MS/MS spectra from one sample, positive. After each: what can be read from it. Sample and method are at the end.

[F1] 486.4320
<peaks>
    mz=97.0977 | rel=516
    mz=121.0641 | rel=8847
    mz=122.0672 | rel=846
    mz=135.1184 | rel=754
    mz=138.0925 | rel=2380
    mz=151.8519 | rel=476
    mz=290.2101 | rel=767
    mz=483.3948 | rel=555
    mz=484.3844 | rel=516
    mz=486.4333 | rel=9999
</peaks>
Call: Ranked ion formulas (unconfirmed): C32H56NO2+ (score 0.29, explains 38%). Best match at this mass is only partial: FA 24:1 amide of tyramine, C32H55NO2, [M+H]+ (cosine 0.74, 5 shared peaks). RT = 537 s

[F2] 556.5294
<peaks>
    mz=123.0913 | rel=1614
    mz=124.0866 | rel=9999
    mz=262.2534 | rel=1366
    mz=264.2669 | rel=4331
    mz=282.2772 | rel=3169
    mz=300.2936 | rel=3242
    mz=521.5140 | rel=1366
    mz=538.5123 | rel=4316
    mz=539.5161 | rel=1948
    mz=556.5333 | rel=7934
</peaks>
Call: Low-mass fragments fit 124.0866 C6H10N3+, 123.0913 C7H11N2+. RT = 548 s

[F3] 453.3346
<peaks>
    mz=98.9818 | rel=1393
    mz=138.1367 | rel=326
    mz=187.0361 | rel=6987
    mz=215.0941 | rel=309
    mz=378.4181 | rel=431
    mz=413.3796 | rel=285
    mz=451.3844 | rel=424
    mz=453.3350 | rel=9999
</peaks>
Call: Ion formula probably C30H45O3+. This scan alone may not settle the call. RT = 547 s

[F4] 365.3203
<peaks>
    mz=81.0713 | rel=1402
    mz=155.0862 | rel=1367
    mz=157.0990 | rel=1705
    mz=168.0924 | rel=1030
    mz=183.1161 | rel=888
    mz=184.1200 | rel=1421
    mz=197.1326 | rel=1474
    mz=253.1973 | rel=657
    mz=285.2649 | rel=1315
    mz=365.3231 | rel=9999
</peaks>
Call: No confident match or formula. RT = 544 s

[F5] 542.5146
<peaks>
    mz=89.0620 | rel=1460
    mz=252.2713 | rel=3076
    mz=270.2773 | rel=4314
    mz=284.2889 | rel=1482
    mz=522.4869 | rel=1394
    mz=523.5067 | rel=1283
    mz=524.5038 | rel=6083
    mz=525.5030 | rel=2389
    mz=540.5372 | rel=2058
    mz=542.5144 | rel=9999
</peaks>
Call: Ion C33H68NO4+, likely [M+H]+ of C33H67NO4; structure open. RT = 545 s

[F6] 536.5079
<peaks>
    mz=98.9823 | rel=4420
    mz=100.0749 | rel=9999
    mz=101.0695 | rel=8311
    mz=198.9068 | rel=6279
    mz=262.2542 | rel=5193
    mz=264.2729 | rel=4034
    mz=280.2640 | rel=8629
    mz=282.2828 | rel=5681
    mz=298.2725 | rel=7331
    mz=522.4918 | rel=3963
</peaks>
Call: Unknown. RT = 536 s

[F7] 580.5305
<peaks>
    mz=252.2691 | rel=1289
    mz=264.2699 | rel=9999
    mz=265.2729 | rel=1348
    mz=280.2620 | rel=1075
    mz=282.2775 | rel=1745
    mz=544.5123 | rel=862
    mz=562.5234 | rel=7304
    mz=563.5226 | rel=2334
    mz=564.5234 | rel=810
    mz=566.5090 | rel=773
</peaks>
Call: Ion formula C36H70NO4+; adduct and structure open. This scan alone may not settle the call. RT = 536 s

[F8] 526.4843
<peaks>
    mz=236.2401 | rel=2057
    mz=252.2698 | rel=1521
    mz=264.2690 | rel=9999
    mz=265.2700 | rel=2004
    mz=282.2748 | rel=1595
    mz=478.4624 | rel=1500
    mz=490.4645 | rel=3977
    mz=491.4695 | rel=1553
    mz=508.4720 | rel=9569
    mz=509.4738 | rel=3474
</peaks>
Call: Ion formula C32H64NO4+; adduct and structure open. This scan alone may not settle the call. (p = 0.96). RT = 543 s.
Peaks: 508.4720 C32H62NO3+; 478.4624 C31H60NO2+; 264.2690 C18H34N+

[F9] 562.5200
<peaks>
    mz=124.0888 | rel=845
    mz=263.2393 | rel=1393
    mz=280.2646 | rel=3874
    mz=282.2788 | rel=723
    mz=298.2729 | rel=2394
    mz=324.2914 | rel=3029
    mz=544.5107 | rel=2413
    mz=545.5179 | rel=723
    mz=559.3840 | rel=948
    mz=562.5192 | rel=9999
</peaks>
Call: Ion formula probably C36H68NO3+. This scan alone may not settle the call. RT = 543 s

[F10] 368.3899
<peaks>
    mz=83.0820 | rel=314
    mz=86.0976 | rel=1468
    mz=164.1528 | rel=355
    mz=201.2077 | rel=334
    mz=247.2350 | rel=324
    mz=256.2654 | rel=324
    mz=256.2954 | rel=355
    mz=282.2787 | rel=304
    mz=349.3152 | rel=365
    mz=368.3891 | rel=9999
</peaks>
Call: Ion formula probably C24H50NO+. This scan alone may not settle the call. RT = 537 s

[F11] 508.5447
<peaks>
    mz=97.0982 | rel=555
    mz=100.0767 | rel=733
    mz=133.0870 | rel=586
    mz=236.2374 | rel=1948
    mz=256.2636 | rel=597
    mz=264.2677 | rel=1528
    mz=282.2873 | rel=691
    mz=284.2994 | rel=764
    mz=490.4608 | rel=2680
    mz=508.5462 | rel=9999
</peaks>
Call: Ion formula probably C34H70NO+. This scan alone may not settle the call. RT = 540 s

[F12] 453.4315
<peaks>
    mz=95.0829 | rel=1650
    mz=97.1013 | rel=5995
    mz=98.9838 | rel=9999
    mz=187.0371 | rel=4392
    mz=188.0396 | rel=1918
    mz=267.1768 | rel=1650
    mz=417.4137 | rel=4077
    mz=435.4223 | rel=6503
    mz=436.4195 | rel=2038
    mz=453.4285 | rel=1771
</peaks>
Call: Low-mass fragments fit 97.1013 C7H13+. RT = 542 s

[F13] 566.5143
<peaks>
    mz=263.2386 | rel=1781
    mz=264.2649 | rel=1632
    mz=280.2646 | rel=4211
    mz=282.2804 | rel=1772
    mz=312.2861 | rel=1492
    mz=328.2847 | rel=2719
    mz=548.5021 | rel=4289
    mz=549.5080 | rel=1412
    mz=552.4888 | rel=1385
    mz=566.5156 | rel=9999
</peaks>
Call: Ion formula probably C35H68NO4+. This scan alone may not settle the call. RT = 535 s

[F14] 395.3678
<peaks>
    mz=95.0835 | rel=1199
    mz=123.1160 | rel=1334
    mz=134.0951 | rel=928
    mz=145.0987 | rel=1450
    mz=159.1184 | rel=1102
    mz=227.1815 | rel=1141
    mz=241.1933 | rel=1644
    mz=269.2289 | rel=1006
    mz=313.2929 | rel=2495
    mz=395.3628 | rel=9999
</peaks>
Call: Low-mass fragments fit 123.1160 C9H15+. RT = 546 s

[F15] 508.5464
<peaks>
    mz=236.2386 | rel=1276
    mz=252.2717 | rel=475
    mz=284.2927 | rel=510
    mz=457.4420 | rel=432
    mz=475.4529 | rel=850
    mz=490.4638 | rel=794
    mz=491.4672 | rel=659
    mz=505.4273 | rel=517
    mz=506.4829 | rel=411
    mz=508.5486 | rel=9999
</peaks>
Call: No confident match or formula. RT = 541 s

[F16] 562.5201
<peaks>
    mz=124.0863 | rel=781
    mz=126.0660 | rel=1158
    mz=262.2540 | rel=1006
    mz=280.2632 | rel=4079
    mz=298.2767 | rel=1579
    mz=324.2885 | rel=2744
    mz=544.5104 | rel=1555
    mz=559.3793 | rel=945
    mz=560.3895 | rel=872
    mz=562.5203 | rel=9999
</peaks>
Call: Probably Cer 36:3;O2, C36H67NO3, as [M+H]+. (p = 0.74). RT = 542 s.
Peaks: 562.5203 C36H68NO3+ (precursor); 544.5104 C36H66NO2+; 324.2885 C20H38NO2+; 280.2632 C18H34NO+

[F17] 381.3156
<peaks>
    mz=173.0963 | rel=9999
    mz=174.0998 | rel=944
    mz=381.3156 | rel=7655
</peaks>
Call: Ranked ion formulas (unconfirmed): C27H41O+ (score 0.83, explains 32%). RT = 538 s

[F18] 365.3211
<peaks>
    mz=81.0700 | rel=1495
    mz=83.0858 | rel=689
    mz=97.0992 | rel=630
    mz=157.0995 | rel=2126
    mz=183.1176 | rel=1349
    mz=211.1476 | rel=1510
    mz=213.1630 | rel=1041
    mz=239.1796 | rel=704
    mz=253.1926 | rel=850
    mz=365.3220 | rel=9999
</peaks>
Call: Low-mass fragments fit 83.0858 C6H11+, 81.0700 C6H9+. RT = 543 s

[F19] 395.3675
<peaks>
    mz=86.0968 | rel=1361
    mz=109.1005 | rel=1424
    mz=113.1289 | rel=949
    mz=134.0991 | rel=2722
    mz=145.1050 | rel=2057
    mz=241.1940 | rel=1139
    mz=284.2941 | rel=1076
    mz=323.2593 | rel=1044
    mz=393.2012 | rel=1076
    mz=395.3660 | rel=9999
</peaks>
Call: Low-mass fragments fit 109.1005 C8H13+, 86.0968 C5H12N+. RT = 545 s

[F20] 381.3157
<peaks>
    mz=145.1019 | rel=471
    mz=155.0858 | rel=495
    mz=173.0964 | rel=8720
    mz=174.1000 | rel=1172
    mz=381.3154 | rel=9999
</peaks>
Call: Ion formula probably C27H41O+. (p = 0.60). RT = 539 s.
Peaks: 381.3154 C27H41O+ (precursor); 173.0964 C12H13O+; 155.0858 C12H11+; 145.1019 C11H13+
Ranked candidates for C27H40O [M+H]+: CC(C)CCCC(C)C1CCC2C3=C(CCC21C)C1(C)CCC(=O)C=C1C=C3 (in silico), p=0.14; not listed, p=0.86

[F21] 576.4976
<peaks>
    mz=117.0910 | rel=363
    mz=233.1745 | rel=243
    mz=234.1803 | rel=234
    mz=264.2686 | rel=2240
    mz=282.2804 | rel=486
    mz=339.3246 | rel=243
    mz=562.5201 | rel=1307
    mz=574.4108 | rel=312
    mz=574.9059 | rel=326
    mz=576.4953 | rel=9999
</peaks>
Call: Probably Cer 34:1;O3, C34H67NO4, as [M+Na]+. Another ion of the same compound would help confirm this. (p = 0.89). RT = 538 s.
Peaks: 576.4953 C34H67NNaO4+ (precursor); 339.3246 C22H43O2+; 264.2686 C18H34N+; 233.1745 C12H25O4+; 117.0910 C6H13O2+

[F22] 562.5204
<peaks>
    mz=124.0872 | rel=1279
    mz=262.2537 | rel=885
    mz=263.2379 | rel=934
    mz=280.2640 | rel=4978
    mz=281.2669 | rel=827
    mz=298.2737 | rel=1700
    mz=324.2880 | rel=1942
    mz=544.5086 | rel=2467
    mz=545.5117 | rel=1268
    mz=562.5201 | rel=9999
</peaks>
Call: Ion formula C36H68NO3+; adduct and structure open. (p = 0.92). RT = 543 s.
Peaks: 562.5201 C36H68NO3+ (precursor); 544.5086 C36H66NO2+; 324.2880 C20H38NO2+; 298.2737 C18H36NO2+; 280.2640 C18H34NO+

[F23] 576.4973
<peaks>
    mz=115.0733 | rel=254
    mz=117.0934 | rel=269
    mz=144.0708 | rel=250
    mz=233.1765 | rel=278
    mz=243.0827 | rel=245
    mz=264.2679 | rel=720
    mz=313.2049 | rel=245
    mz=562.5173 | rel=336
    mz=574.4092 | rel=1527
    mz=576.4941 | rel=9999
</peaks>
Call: Ion formula C34H67NNaO4+; adduct and structure open. Another ion of the same compound would help confirm this. RT = 539 s

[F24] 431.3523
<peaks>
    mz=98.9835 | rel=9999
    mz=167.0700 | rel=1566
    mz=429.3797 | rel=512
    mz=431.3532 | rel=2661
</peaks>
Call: Ion formula probably C28H47O3+. This scan alone may not settle the call. Some main peaks are unassigned, so the spectrum may be mixed. RT = 546 s

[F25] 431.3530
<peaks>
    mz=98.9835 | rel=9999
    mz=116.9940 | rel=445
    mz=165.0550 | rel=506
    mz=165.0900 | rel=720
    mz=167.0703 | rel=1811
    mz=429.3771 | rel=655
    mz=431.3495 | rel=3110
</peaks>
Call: Ion formula probably C28H47O3+. This scan alone may not settle the call. Some main peaks are unassigned, so the spectrum may be mixed. RT = 547 s

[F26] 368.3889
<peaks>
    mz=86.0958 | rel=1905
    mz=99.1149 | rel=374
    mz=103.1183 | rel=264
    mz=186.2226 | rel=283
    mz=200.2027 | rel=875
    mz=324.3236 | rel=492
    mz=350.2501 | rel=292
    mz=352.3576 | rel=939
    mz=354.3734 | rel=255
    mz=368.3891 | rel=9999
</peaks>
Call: Ion formula C24H50NO+; adduct and structure open. RT = 535 s

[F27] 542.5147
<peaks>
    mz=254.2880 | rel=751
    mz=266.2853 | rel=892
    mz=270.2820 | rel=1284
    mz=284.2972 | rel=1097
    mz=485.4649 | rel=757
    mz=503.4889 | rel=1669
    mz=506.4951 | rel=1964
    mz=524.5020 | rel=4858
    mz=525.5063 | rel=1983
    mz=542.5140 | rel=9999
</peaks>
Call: Ion C33H68NO4+, likely [M+H]+ of C33H67NO4; structure open. RT = 549 s

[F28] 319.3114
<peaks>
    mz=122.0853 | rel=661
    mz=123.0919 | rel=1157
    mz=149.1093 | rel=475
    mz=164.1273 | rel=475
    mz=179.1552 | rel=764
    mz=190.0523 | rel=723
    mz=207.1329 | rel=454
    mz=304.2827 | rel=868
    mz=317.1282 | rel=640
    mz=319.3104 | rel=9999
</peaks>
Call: Ion formula probably C21H39N2+. RT = 544 s

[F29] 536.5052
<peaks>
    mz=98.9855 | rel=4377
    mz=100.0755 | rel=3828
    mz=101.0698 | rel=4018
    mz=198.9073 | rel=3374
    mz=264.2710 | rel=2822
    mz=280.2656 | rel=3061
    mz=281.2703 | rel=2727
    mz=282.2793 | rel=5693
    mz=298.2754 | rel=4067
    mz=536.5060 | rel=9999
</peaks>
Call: Ion formula probably C34H66NO3+. This scan alone may not settle the call. RT = 534 s

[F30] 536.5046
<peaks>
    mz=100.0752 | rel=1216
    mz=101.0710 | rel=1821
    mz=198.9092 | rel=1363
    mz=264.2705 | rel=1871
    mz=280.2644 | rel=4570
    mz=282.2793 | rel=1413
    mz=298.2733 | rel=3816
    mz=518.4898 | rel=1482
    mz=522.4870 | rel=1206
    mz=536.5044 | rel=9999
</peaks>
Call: Ion formula C34H66NO3+; adduct and structure open. RT = 536 s

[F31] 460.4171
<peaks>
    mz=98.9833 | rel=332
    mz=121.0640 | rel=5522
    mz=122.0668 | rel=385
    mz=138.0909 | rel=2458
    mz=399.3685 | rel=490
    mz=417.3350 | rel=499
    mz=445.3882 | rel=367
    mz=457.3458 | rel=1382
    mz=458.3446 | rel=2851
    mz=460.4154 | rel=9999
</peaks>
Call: Ion C30H54NO2+, likely [M+H]+ of C30H53NO2; structure open. This scan alone may not settle the call. (p = 0.76). RT = 534 s.
Peaks: 460.4154 C30H54NO2+ (precursor); 138.0909 C8H12NO+; 121.0640 C8H9O+

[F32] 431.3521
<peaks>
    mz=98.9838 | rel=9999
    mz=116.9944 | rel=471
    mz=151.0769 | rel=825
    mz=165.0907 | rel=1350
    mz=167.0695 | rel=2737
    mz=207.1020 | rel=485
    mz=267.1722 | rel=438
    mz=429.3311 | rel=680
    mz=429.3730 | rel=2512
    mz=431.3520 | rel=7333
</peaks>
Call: Ion formula probably C28H47O3+. This scan alone may not settle the call. Some main peaks are unassigned, so the spectrum may be mixed. RT = 549 s

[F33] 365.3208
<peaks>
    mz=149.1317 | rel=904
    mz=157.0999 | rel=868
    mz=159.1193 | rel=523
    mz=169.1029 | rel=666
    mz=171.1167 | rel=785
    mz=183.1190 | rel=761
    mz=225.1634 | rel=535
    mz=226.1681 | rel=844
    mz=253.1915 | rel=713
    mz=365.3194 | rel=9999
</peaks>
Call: Ion formula probably C27H41+. This scan alone may not settle the call. RT = 542 s

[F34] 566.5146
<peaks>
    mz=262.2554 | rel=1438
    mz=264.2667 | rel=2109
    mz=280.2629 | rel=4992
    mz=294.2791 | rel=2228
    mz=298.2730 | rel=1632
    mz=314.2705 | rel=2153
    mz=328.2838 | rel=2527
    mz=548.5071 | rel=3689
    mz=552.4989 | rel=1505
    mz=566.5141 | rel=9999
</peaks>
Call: Ion C35H68NO4+, likely [M+H]+ of C35H67NO4; structure open. (p = 0.73). RT = 534 s.
Peaks: 566.5141 C35H68NO4+ (precursor); 552.4989 C34H66NO4+; 328.2838 C19H38NO3+; 298.2730 C18H36NO2+; 294.2791 C19H36NO+; 280.2629 C18H34NO+

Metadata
Organism or sample type: Homo sapiens
Mass spectrometer: maXis impact HD
Sample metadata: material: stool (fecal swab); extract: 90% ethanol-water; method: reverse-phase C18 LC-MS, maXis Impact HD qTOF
Data set: American Gut Phase 1 - Metabolomics
